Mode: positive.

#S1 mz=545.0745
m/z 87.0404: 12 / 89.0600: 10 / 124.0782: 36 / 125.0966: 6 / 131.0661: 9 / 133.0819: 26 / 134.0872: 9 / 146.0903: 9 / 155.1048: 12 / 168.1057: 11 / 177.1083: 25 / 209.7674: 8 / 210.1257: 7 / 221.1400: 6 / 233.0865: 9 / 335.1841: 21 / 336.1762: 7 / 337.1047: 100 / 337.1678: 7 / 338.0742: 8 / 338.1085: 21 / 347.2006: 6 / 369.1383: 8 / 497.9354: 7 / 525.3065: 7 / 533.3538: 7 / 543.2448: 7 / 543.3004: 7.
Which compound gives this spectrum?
By mass alone: 146.0903 C5H12N3O2+, 89.0600 C4H9O2+. Eluted at 195 s.

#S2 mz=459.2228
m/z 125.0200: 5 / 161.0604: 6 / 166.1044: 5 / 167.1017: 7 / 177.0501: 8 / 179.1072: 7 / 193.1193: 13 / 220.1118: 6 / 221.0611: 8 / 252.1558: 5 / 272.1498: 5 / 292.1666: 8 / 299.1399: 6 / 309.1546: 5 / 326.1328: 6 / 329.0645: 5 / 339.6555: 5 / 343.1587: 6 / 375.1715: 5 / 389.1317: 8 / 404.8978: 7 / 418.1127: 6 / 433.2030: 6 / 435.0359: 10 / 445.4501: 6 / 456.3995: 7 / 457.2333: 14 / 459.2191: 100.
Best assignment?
Tentative composition C20H36NaO10+. A better scan would help confirm this. Eluted at 195 s.

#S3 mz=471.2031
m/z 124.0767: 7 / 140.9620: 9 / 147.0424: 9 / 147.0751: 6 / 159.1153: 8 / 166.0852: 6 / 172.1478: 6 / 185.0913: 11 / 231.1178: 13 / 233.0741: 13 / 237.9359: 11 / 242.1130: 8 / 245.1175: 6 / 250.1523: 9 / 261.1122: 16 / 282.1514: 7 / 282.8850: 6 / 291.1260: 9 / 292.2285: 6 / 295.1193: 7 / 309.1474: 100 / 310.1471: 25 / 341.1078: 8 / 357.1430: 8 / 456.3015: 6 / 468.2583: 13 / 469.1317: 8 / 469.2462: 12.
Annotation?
Tentative composition C26H31O8+. A better scan would help confirm this. Confidence 0.75. Eluted at 196 s.
Annotated peaks: 309.1474 C20H21O3+; 295.1193 C15H19O6+; 261.1122 C15H17O4+; 245.1175 C15H17O3+; 231.1178 C18H15+; 159.1153 C12H15+; 147.0424 C9H7O2+

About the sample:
Source: Homo sapiens
Acquired on: maXis
Clinical group: healthy
Material: skin
Study: DrugMetabolism
Accession: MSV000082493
